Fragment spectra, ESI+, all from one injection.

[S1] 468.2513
468.2506 <698> = precursor / 466.2922 <460> / 429.1422 <313> / 422.2962 <341> / 408.1426 <302> / 386.1902 <329> / 346.1847 <337> / 345.1779 <2908> / 344.1737 <10000> = C19H24N2O4+• / 343.1689 <1738> = C24H23O2+ / 326.1585 <353> / 285.1587 <1587> = C14H23NO5+• / 279.1729 <305> / 271.1371 <353> / 255.0689 <325> / 249.1130 <309> / 248.0959 <786> / 205.1590 <409> = C14H21O+ / 201.1653 <361> / 171.1008 <321> / 157.0804 <722> / 156.0776 <1818> = C6H10N3O2+ / 133.1007 <496> / 126.0227 <1440> / 110.0725 <1020> = C5H8N3+
Assignment: Tentative composition C26H34N3O5+. The call may need more than this one scan. RT = 4.0 min

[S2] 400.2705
400.2701 <10000> = precursor / 257.1758 <441> = C14H25O4+ / 232.1160 <437> / 222.1579 <441> / 221.1490 <665> / 197.1561 <1898> / 187.1480 <421> = C14H19+ / 181.1606 <963> / 179.1443 <959> = C12H19O+ / 177.1657 <448> / 177.1268 <398> / 164.1528 <448> / 163.1491 <4207> = C12H19+ / 162.1351 <1206> / 161.1330 <8564> = C12H17+ / 149.1346 <599> / 145.0504 <433> = C6H9O4+ / 144.1032 <2343> = C7H14NO2+ / 139.1115 <406> = C9H15O+ / 135.1184 <692> = C10H15+ / 133.1020 <978> = C10H13+ / 121.1019 <4448> = C9H13+ / 120.0930 <468> / 119.0864 <966> = C9H11+ / 112.0860 <421> / 109.1016 <797> = C8H13+ / 107.0856 <1052> = C8H11+ / 105.0704 <1175> = C8H9+ / 97.1018 <510> = C7H13+ / 97.0658 <901> = C6H9O+ / 95.0864 <1716> = C7H11+ / 93.0711 <1639> = C7H9+ / 91.0561 <599> / 85.0285 <1260> = C4H5O2+ / 81.0710 <1071> = C6H9+ / 79.0559 <464>
Assignment: Likely formula C21H37NO6 ([M+H]+, ion C21H38NO6+). RT = 4.0 min

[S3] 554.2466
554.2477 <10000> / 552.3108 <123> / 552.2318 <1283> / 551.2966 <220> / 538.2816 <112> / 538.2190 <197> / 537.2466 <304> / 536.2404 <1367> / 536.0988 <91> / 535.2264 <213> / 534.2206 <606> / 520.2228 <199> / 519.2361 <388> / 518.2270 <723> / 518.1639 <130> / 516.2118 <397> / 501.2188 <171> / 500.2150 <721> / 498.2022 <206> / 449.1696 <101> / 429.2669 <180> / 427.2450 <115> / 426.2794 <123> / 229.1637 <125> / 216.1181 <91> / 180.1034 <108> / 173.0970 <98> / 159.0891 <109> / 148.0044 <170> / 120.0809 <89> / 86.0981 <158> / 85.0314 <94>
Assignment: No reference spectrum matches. No formula scored well. Precursor loses 2 H2O to 518.2270, 3 H2O to 500.2150. Low-mass fragments fit 120.0809 C8H10N+. RT = 4.1 min

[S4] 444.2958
444.2953 <10000> = precursor / 441.2425 <536> / 407.1740 <473> / 367.2075 <487> / 349.1994 <588> / 318.2035 <410> / 271.1453 <463> / 265.1670 <666> = C12H25O6+ / 247.1731 <699> / 227.0910 <1191> = C11H15O5+ / 226.1868 <434> / 225.1841 <989> / 223.1662 <579> / 205.1598 <1158> = C14H21O+ / 189.1619 <1461> / 187.1536 <507> / 180.1044 <569> / 177.1650 <796> = C13H21+ / 177.0571 <1587> = C13H7N+• / 146.0321 <410> / 145.1034 <569> / 145.0294 <1510> = C9H5O2+ / 144.1026 <1790> = C7H14NO2+ / 135.0809 <550> = C9H11O+ / 133.1014 <574> = C10H13+ / 131.0859 <1495> = C10H11+ / 123.0810 <859> = C8H11O+ / 121.1022 <1418> = C9H13+ / 111.0822 <405> / 109.1008 <1075> = C8H13+ / 107.0862 <1172> = C8H11+ / 99.0818 <463> = C6H11O+ / 99.0454 <690> = C5H7O2+ / 95.0872 <593> / 93.0704 <733> = C7H9+ / 85.0286 <1404> = C4H5O2+
Assignment: Tentative composition C23H42NO7+. A better scan would help confirm this. RT = 4.2 min

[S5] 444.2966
444.2956 <10000> = precursor / 426.2848 <1061> = C23H40NO6+ (H2O lost) / 367.2130 <1283> = C20H31O6+ (C3H11NO lost) / 284.2242 <443> = C16H30NO3+ / 265.1800 <318> = C16H25O3+ / 254.1116 <368> / 253.1076 <3457> / 247.1668 <389> / 241.1793 <366> / 241.1096 <732> = C12H17O5+ / 223.1696 <2625> = C14H23O2+ / 219.1749 <607> = C15H23O+ / 205.1611 <836> / 187.1506 <615> / 169.1227 <532> = C10H17O2+ / 155.1069 <1724> = C9H15O2+ / 151.0753 <978> = C9H11O2+ / 149.0976 <475> = C10H13O+ / 144.1026 <1635> = C7H14NO2+ / 141.1296 <1005> / 139.0756 <356> = C8H11O2+ / 135.0799 <502> / 133.0654 <320> = C9H9O+ / 131.0854 <475> = C10H11+ / 130.0854 <464> / 127.1115 <686> = C8H15O+ / 123.0813 <654> = C8H11O+ / 121.1015 <392> = C9H13+ / 119.0871 <453> / 109.1035 <381> / 109.0647 <838> = C7H9O+ / 107.0861 <694> = C8H11+ / 99.0806 <1541> = C6H11O+ / 95.0869 <734> = C7H11+ / 85.0302 <1026> / 71.0861 <322> = C5H11+
Assignment: Tentative composition C23H42NO7+. RT = 4.2 min

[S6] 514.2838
496.2706 <963> / 479.2657 <907> / 478.2621 <3191> = C26H40NO5S+ (2 H2O lost) / 462.2605 <577> / 461.2550 <1003> / 460.2511 <3176> / 378.1736 <437> / 371.2611 <506> / 354.2519 <888> / 353.2487 <3923> = C24H33O2+ / 352.1560 <450> / 337.2482 <561> / 336.2417 <2891> / 335.2381 <10000> = C24H31O+ / 318.2299 <632> / 317.2267 <3115> = C24H29+ / 307.2433 <937> = C23H31+ / 293.2279 <459> / 253.1587 <1676> = C18H21O+ / 243.1385 <572> = C16H19O2+ / 241.1592 <558> = C17H21O+ / 235.1490 <1133> = C18H19+ / 228.1478 <632> / 227.1439 <2905> = C16H19O+ / 225.1655 <801> = C17H21+ / 211.1491 <756> = C16H19+ / 209.1322 <1163> = C16H17+ / 208.0642 <895> = C7H14NO4S+ (piece *C(C)CCC(=O)NCCS(=O)(=O)O) / 199.1485 <1267> = C15H19+ / 197.1330 <579> = C15H17+ / 185.1340 <715> = C14H17+ / 183.1179 <714> = C14H15+ / 159.1172 <469> = C12H15+ / 157.1020 <663> = C12H13+ / 145.1005 <506> / 126.0227 <2086> = C2H8NO3S+
Assignment: [M+H]+ of C26H43NO7S, probably 7-oxo-taurodeoxycholate, CC(CCC(=O)NCCS(=O)(=O)O)C1CCC2C3C(=O)CC4CC(O)CCC4(C)C3CC(O)C12C. Likely class: Steroids and steroid derivatives. RT = 4.3 min.
Possible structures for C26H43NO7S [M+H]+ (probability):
7-oxo-taurodeoxycholate, CC(CCC(=O)NCCS(=O)(=O)O)C1CCC2C3C(=O)CC4CC(O)CCC4(C)C3CC(O)C12C (0.70)
other (0.30)

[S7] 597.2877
595.3065 <283> / 595.0327 <1160> / 594.3374 <290> / 554.2528 <973> / 538.2387 <280> / 537.2345 <338> / 536.2337 <512> = C24H42NO8S2+ (C2H7NO lost) / 518.2334 <508> / 504.2771 <2068> = C25H44O8S+• / 502.2287 <280> / 486.2654 <2450> / 482.2878 <679> / 466.2805 <679> = C25H40NO7+ / 465.2859 <3428> / 464.2827 <10000> / 431.1168 <283> / 415.1442 <304> / 385.1619 <321> / 376.1635 <276> / 361.2499 <280> / 361.0054 <358> / 356.1877 <341> / 340.2723 <447> / 339.2685 <1744> = C24H35O+ / 322.2559 <331> / 321.2582 <276> / 316.1575 <379> / 272.0657 <375> / 271.0615 <2054> / 243.2119 <311> / 215.1807 <533> = C16H23+ / 208.0666 <321> / 177.0555 <283> / 148.0052 <1570> / 147.1166 <375> / 126.0234 <396>
Assignment: Likely taurodeoxycholic acid 3-sulfate, CC(CCC(=O)NCCS(=O)(=O)O)C1CCC2C3CCC4CC(OS(=O)(=O)O)CCC4(C)C3CC(O)C12C or a close isomer (C26H45NO9S2, [M+NH4]+). Likely class: Steroids and steroid derivatives. RT = 4.5 min.
Possible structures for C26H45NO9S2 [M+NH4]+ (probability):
taurodeoxycholic acid 3-sulfate, CC(CCC(=O)NCCS(=O)(=O)O)C1CCC2C3CCC4CC(OS(=O)(=O)O)CCC4(C)C3CC(O)C12C (0.45)
Taurochenodeoxycholic acid 3-sulfate, CC(CCC(=O)NCCS(=O)(=O)O)C1CCC2C3C(O)CC4CC(OS(=O)(=O)O)CCC4(C)C3CCC12C (0.21)
Taurochenodeoxycholic acid 7-sulfate, CC(CCC(=O)NCCS(=O)(=O)O)C1CCC2C3C(OS(=O)(=O)O)CC4CC(O)CCC4(C)C3CCC12C (0.04)
other (0.30)

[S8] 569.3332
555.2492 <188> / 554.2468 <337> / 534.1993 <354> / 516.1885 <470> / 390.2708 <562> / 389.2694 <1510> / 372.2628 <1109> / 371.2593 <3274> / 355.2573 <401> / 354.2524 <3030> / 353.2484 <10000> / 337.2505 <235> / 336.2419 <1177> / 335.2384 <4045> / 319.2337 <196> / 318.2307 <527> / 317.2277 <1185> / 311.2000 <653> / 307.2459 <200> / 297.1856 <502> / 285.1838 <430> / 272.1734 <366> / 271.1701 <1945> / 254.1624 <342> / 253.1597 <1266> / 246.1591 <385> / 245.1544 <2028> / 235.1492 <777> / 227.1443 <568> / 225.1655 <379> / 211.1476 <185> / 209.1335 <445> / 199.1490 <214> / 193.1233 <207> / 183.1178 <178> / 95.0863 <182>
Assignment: Likely formula C30H48O10 ([M+H]+, ion C30H49O10+). Some main peaks are unassigned, so the spectrum may be mixed. RT = 4.5 min

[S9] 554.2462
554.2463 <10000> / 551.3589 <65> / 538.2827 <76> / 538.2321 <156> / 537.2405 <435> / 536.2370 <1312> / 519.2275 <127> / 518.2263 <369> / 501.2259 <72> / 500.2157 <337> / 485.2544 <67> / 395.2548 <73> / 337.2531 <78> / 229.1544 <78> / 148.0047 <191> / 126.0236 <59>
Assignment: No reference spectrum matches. No formula scored well. Precursor loses H2O to 536.2370, 2 H2O to 518.2263, 3 H2O to 500.2157. RT = 4.6 min

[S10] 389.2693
371.2593 <2520> = C24H35O3+ (H2O lost) / 356.2684 <1538> / 355.2638 <10000> / 354.2532 <2170> / 353.2486 <6025> = C24H33O2+ (2 H2O lost) / 337.2523 <1812> / 336.2403 <1075> / 335.2383 <4929> = C24H31O+ (3 H2O lost) / 317.2263 <1099> = C24H29+ (H8O4 lost) / 283.2067 <1331> = C20H27O+ / 253.1595 <1122> / 245.1547 <1426> = C16H21O2+ / 241.1589 <1254> = C17H21O+ / 229.1588 <1444> = C16H21O+ / 227.1435 <2089> = C16H19O+ / 225.1658 <1382> = C17H21+ / 213.1649 <2139> = C16H21+ / 211.1485 <2500> = C16H19+ / 209.1339 <1532> = C16H17+ / 207.1385 <1191> = C13H19O2+ / 199.1490 <1801> = C15H19+ / 197.1335 <1462> = C15H17+ / 185.1340 <1420> = C14H17+ / 173.1342 <1698> = C13H17+ / 171.1184 <1611> = C13H15+ / 169.1020 <1174> = C13H13+ / 161.1329 <1515> = C12H17+ / 159.1181 <3137> = C12H15+ / 157.1025 <1897> = C12H13+ / 147.1171 <2253> = C11H15+ / 145.1015 <3076> = C11H13+ / 133.1020 <1980> = C10H13+ / 121.1014 <1138> = C9H13+ / 119.0865 <1467> = C9H11+ / 107.0854 <1096> = C8H11+ / 105.0703 <1115> = C8H9+
Assignment: The ion is C24H37O4+. Likely class: Steroids and steroid derivatives. RT = 4.6 min

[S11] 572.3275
546.2156 <610> / 536.3032 <1460> = C29H46NO6S+ (2 H2O lost) / 529.2047 <603> / 528.2006 <1121> / 527.1977 <646> / 520.3084 <1433> / 519.2985 <1361> / 518.2927 <4512> / 502.2878 <710> / 501.2856 <2297> / 500.2835 <5107> = C29H42NO4S+ (H8O4 lost) / 412.2258 <816> / 393.2795 <1293> = C27H37O2+ / 375.2734 <556> / 374.2783 <533> / 373.2751 <1871> = C24H37O3+ / 357.2709 <497> / 356.2692 <2491> / 355.2646 <10000> = C24H35O2+ / 347.2754 <468> = C26H35+ / 337.2534 <1140> / 320.2465 <611> / 319.2430 <2279> / 295.2414 <681> / 253.1967 <906> = C19H25+ / 252.1820 <692> / 251.1797 <1906> = C19H23+ / 245.1564 <629> / 236.0589 <1366> = C8H14NO5S+ / 227.1784 <526> / 213.1643 <889> = C16H21+ / 209.1348 <464> / 171.1166 <494> = C13H15+ / 159.1167 <605> = C12H15+ / 145.1028 <538> / 126.0220 <2257> = C2H8NO3S+
Assignment: The ion is C29H50NO8S+. Likely class: Steroids and steroid derivatives. A better scan would help confirm this. RT = 4.8 min

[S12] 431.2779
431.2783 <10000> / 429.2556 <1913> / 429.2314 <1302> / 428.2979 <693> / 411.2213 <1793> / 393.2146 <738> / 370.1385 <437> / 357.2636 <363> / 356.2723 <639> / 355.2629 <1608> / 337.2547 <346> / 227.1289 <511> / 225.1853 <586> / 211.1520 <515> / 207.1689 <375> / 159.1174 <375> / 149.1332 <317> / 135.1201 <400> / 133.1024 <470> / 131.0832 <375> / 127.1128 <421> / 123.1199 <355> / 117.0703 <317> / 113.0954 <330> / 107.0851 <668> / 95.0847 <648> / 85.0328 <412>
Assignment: Tentative composition C24H40NaO5+. RT = 4.9 min

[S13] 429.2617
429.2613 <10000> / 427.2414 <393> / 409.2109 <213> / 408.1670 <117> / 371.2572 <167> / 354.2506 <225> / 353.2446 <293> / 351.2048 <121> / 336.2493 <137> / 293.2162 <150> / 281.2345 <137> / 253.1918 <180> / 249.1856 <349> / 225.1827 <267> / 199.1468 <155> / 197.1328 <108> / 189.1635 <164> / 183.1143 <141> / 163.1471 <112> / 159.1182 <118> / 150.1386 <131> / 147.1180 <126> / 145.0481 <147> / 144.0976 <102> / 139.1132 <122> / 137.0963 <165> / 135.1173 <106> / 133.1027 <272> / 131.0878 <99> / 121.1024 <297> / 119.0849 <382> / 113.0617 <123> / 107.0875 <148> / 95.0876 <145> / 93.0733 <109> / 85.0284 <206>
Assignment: Tentative composition C24H38NaO5+. RT = 5.0 min

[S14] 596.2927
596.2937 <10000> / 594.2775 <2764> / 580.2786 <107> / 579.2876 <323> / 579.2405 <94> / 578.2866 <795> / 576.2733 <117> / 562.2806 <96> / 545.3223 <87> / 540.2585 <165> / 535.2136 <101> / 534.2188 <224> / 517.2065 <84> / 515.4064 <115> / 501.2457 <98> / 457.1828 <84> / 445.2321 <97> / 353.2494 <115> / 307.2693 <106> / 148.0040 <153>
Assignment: Tentative composition C26H46NO14+. A better scan would help confirm this. RT = 5.2 min

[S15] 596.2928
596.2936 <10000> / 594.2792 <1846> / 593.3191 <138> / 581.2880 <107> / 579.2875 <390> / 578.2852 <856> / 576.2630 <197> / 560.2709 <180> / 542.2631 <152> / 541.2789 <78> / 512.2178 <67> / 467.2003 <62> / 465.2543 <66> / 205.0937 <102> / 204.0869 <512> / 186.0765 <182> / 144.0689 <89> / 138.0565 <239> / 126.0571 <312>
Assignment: Tentative composition C26H46NO14+. A better scan would help confirm this. RT = 5.2 min

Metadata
Organism or sample type: Acinonyx jubatus
Acquired on: maXis
Sample: material: feces; health: healthy; treatment: Special Beef diet
Project: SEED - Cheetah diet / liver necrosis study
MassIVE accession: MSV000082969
